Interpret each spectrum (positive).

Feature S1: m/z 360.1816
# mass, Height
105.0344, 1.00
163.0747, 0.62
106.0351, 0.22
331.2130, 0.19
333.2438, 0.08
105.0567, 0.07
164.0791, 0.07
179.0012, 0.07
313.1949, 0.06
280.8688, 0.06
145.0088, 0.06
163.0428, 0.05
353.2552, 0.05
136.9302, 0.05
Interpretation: Best ion formula, uncertain: C20H26NO5+. Retention 105 s.

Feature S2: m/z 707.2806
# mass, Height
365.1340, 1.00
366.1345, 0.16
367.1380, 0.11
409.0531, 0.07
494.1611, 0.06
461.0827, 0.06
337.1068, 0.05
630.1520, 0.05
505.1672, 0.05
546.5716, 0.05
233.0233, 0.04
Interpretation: Best ion formula, uncertain: C40H44NaO10+. Confidence 0.57. Retention 185 s.
Annotated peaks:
337.1068 C20H17O5+
365.1340 C20H22NaO5+
461.0827 C23H18NaO9+

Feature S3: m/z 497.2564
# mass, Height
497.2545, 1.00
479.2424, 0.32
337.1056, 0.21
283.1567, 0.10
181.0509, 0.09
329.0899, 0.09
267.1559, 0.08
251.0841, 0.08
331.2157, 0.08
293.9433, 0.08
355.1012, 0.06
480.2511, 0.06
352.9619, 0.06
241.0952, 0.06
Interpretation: Tentative formulas, best first: C27H34FN4O4+ (69% of fragment height). Retention 195 s.

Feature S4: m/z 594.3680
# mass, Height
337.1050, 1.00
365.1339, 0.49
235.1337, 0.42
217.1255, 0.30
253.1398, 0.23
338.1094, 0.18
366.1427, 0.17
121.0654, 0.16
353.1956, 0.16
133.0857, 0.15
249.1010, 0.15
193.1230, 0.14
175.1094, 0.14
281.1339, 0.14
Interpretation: Small ions: 133.0857 C6H13O3+. Commonly read as 133.0857 (polyethylene glycol unit), though other structures fit. Retention 215 s.

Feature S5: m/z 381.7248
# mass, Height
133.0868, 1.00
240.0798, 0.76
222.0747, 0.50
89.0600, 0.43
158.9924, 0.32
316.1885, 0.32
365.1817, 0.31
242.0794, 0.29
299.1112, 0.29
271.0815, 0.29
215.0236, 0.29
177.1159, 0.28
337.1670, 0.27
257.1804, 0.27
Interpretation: Small ions: 89.0600 C4H9O2+. Commonly read as 89.0600 (polyethylene glycol unit), though other structures fit. Retention 227 s.

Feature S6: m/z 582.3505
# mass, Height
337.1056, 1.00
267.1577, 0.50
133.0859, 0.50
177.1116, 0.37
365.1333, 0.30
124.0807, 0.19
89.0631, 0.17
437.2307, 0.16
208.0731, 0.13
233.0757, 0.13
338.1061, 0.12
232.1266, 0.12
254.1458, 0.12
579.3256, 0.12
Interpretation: Small ions: 133.0859 C6H13O3+. Commonly read as 133.0859 (polyethylene glycol unit), though other structures fit. Retention 251 s.

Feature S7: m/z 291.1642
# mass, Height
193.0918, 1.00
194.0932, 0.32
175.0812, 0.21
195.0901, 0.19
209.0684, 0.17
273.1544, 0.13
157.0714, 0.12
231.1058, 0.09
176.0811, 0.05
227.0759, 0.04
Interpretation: Tentative formulas, best first: C11H23N4O5+ (43% of fragment height). Mass differences fit H2O to 273.1544. Retention 255 s.

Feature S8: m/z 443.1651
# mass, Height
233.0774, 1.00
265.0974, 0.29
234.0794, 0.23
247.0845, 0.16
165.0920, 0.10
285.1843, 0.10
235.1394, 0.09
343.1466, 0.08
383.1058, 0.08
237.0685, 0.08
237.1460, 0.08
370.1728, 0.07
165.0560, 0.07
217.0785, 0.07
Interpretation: Best ion formula, uncertain: C22H28NaO8+. A better scan would help confirm this. Confidence 0.83. Retention 275 s.
Annotated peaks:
233.0774 C11H14NaO4+
237.1460 C12H22NaO3+
285.1843 C19H25O2+

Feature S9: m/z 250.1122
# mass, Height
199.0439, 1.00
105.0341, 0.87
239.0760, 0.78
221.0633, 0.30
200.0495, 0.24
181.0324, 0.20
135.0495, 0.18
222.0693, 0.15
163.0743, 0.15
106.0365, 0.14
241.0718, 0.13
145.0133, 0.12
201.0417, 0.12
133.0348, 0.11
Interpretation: No annotation. Retention 288 s.

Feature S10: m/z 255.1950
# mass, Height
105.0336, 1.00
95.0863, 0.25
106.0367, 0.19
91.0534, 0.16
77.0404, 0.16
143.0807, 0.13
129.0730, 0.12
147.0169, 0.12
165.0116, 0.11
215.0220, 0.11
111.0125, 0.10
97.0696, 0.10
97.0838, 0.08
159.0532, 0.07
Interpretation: Best ion formula, uncertain: C15H27O3+. Retention 345 s.

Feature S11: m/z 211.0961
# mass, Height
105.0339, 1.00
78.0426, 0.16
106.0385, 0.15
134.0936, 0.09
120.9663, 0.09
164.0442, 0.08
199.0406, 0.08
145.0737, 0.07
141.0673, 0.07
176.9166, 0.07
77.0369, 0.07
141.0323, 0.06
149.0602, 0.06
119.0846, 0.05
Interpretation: Best ion formula, uncertain: C11H15O4+. Confidence 0.68. Retention 348 s.
Annotated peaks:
105.0339 C7H5O+
119.0846 C9H11+
149.0602 C9H9O2+
Candidates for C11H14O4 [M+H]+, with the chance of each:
38% 2-(2-Hydroxyethoxy)ethyl benzoate, O=C(OCCOCCO)c1ccccc1
62% other

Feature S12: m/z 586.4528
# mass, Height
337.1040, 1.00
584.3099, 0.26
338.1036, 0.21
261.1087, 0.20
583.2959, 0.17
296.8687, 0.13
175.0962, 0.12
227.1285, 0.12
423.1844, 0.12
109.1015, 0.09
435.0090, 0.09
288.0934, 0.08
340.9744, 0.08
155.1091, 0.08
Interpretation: Small ions: 109.1015 C8H13+. Retention 350 s.

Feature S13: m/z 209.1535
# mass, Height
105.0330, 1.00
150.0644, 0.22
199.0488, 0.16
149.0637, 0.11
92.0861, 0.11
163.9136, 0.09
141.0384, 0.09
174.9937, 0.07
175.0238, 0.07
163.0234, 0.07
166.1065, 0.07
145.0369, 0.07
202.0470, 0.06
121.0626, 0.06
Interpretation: Best ion formula, uncertain: C13H21O2+. The call may need more than this one scan. Confidence 0.81. Retention 352 s.
Annotated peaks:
105.0330 C7H5O+

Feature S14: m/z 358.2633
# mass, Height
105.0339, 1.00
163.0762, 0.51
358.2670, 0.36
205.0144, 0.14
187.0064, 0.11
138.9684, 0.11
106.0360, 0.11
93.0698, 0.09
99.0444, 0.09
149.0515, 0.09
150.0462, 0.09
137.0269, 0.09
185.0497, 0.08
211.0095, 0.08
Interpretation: Small ions: 99.0444 C5H7O2+, 93.0698 C7H9+. Retention 396 s.

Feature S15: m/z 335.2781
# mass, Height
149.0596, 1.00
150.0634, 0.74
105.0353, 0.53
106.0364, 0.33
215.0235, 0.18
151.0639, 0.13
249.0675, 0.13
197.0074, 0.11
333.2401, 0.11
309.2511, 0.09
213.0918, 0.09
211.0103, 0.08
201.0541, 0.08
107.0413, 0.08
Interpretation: No confident match or formula. Retention 402 s.

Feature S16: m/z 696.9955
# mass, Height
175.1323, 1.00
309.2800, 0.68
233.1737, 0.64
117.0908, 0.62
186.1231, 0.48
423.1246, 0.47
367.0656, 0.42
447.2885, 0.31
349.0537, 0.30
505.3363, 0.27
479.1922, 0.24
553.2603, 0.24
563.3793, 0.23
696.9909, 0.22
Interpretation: Small ions: 117.0908 C6H13O2+. Retention 539 s.

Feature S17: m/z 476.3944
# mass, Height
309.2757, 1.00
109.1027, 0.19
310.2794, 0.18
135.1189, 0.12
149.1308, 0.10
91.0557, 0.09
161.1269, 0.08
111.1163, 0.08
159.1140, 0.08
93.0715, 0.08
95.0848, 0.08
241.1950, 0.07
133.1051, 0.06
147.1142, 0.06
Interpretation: Best ion formula, uncertain: C26H54NO6+. Much of the strong signal is not assigned to this ion. Retention 541 s.

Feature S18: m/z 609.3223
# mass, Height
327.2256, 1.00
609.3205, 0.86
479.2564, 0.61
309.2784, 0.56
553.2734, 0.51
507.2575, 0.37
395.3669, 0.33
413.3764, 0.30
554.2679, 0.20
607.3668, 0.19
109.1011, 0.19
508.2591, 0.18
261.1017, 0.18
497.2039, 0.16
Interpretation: Small ions: 109.1011 C8H13+. Retention 543 s.

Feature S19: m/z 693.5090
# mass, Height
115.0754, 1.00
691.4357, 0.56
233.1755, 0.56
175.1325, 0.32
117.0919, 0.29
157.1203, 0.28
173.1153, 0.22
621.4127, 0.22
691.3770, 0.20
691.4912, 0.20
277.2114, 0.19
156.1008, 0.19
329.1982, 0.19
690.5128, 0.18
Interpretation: Small ions: 115.0754 C6H11O2+. Retention 550 s.

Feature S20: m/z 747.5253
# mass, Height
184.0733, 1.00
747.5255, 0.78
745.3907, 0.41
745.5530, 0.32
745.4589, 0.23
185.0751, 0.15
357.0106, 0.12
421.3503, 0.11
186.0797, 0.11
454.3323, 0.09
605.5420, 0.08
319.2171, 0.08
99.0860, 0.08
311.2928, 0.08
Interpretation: A weak lead: PS O-33:3, C39H72NO9P, [M+NH4]+. Retention 564 s.

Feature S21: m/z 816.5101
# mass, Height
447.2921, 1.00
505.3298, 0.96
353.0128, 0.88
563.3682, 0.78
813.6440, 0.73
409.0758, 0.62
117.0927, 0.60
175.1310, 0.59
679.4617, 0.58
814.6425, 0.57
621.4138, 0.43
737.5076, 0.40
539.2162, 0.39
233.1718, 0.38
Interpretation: Best ion formula, uncertain: C42H74NO14+. A better scan would help confirm this. Retention 597 s.

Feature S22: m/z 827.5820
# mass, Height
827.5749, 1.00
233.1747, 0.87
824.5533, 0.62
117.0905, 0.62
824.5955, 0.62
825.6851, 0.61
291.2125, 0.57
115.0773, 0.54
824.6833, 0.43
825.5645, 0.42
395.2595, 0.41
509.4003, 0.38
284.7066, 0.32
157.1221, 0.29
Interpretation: Small ions: 157.1221 C9H17O2+. Retention 623 s.

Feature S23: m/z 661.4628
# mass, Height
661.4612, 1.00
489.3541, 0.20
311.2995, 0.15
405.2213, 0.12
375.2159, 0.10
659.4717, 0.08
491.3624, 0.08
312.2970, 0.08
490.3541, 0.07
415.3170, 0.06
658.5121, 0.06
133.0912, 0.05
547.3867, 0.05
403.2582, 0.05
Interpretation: Unassigned. Retention 629 s.

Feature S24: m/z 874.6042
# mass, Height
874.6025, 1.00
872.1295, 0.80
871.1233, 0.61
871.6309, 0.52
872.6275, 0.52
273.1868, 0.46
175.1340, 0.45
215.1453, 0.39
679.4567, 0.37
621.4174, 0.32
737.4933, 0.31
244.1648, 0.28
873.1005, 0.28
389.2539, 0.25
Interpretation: No annotation. Retention 630 s.

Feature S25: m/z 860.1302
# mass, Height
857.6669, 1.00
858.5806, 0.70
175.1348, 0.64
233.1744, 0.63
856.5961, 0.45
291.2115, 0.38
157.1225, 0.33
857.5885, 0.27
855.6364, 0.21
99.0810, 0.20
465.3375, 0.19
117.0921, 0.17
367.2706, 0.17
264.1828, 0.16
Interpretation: Small ions: 157.1225 C9H17O2+, 99.0810 C6H11O+. Retention 639 s.

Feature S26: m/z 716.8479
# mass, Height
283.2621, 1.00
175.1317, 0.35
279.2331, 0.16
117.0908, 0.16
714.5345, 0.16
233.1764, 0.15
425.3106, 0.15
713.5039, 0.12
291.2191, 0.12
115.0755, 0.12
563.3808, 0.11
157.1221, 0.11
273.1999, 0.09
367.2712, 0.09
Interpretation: Small ions: 157.1221 C9H17O2+, 117.0908 C6H13O2+, 115.0755 C6H11O2+. Retention 642 s.

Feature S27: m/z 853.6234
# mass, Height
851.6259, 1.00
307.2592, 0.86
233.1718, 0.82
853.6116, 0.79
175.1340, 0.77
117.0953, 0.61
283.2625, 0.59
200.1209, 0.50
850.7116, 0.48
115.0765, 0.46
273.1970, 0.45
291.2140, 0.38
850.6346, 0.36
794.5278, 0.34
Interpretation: Not annotated. Retention 642 s.

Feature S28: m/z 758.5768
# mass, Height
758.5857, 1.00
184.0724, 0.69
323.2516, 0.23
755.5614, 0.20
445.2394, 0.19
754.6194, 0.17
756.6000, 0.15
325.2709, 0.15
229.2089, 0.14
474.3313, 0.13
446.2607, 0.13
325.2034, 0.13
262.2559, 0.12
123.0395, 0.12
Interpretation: Unknown. Retention 684 s.

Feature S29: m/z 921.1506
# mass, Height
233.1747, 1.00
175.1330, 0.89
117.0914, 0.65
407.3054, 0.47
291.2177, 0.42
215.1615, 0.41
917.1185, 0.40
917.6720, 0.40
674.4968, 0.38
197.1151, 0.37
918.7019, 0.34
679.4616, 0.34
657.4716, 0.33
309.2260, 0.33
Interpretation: Small ions: 117.0914 C6H13O2+. Retention 685 s.

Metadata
Sample origin: Homo sapiens
Acquired on: maXis
Study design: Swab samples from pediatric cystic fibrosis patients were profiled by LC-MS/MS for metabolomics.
Clinical group: pediatric cystic fibrosis
Method: maXis LC-MS/MS
Data set: Pediatric CF samples
Tags: Cystic fibrosis, pediatric
MassIVE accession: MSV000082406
